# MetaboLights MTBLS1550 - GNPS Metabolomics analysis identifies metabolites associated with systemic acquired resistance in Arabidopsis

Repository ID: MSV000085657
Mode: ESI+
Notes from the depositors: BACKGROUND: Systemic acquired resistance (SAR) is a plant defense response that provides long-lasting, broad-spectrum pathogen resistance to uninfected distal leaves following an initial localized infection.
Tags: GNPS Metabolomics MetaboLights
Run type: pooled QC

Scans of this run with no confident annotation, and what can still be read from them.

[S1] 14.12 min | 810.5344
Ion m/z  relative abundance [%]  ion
67.0549  42  C5H7+
79.0548  36  C6H7+
81.0704  72  C6H9+
91.0547  33  C7H7+
93.0703  31  C7H9+
109.0651  35  C7H9O+
335.2573  70
581.4189  82
599.4302  100  C37H59O6+
810.5354  34  precursor
What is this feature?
Best ion formula, uncertain: C44H76NO12+. Confidence 0.59.

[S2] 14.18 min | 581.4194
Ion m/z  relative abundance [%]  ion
67.0548  9  C5H7+
79.0547  16  C6H7+
81.0706  57  C6H9+
93.0698  9  C7H9+
105.0703  10  C8H9+
109.0651  12  C7H9O+
283.2627  30
479.5356  8
573.3224  8
581.4192  100  precursor
Identity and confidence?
Best ion formula, uncertain: C37H57O5+. Confidence 0.55.

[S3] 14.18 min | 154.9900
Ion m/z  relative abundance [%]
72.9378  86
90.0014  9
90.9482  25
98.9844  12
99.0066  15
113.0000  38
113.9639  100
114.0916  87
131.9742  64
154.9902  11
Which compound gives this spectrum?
Reads as iron adduct ion (FeC4H7N2O+). Confidence 0.96.

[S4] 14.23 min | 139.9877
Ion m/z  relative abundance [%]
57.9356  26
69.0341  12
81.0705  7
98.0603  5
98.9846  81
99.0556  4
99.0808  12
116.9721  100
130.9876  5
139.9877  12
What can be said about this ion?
Not annotated.

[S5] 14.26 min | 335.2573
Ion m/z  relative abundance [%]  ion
55.0551  8  C4H7+
67.0550  26  C5H7+
79.0548  15  C6H7+
81.0705  29  C6H9+
93.0704  19  C7H9+
95.0860  24  C7H11+
107.0859  12  C8H11+
109.1016  8  C8H13+
121.1014  8  C9H13+
335.2578  100  precursor
What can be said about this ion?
Tentatively the lipid MG 18:3 (C21H36O4, [M+H-H2O]+). Confidence 0.51.

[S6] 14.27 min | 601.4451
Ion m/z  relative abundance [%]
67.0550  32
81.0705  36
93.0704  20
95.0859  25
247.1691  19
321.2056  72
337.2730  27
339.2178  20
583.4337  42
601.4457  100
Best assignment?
By mass alone: 95.0859 C7H11+, 93.0704 C7H9+, 81.0705 C6H9+.

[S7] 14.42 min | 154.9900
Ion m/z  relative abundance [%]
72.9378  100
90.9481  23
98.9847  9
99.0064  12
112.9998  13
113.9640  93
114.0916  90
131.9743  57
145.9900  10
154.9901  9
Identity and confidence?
Reads as iron adduct ion (FeC4H7N2O+). Confidence 0.96.

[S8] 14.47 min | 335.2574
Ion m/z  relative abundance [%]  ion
67.0550  23  C5H7+
79.0549  12  C6H7+
81.0704  26  C6H9+
91.0547  8  C7H7+
93.0704  14  C7H9+
95.0859  20  C7H11+
107.0858  9  C8H11+
109.1016  10  C8H13+
121.1015  7  C9H13+
335.2576  100  precursor
Best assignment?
Tentatively the lipid MG 18:3 (C21H36O4, [M+H-H2O]+). Confidence 0.51.

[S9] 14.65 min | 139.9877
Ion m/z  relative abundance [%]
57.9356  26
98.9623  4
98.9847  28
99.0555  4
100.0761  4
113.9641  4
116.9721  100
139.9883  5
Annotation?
Reads as inorganic or metal-containing ion. A better scan would help confirm this. Confidence 0.78.

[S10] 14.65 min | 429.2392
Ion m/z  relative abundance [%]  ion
57.0343  5  C3H5O+
67.0550  5  C5H7+
79.0549  5  C6H7+
81.0704  10  C6H9+
93.0702  8  C7H9+
113.0001  92  CH6O4P+
169.0260  100  C4H10O5P+
243.2097  15
261.2210  31  C18H29O+
429.2397  33  precursor
What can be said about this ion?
Best ion formula, uncertain: C22H38O6P+. This ion alone may not settle the call. Confidence 0.50.

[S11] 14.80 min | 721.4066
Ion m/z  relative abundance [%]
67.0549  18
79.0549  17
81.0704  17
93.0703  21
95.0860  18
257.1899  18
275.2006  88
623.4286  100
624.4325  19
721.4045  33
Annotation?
By mass alone: 95.0860 C7H11+, 93.0703 C7H9+, 81.0704 C6H9+, 79.0549 C6H7+, 67.0549 C5H7+.

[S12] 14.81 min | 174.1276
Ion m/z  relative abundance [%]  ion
88.0218  7
103.0328  4
118.0653  7  C8H8N+
130.0322  4
132.0808  19  C9H10N+
144.0805  5  C10H10N+
145.0887  4  C10H11N+•
158.0960  4  C11H12N+
159.1044  7  C11H13N+•
174.1277  100  precursor
Annotation?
[M+H]+ of C12H15N, probably 2,2,4-Trimethyl-1,2-dihydroquinoline, CC1=CC(C)(C)Nc2ccccc21. Confidence 0.84.
Ranked candidates for C12H15N [M+H]+: 84% 2,2,4-Trimethyl-1,2-dihydroquinoline, CC1=CC(C)(C)Nc2ccccc21 | 16% other

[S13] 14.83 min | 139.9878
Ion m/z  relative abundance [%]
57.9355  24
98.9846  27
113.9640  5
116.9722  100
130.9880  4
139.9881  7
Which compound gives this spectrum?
Reads as inorganic or metal-containing ion. Confidence 0.80.

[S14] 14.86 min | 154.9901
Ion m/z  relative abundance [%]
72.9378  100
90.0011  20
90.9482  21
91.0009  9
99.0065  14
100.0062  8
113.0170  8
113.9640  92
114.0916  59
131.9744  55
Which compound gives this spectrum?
Reads as iron adduct ion (FeC4H7N2O+). Confidence 0.91.

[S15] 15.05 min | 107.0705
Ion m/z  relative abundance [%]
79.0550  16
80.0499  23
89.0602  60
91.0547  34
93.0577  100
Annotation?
Composition C4H11O3+; not identified further.
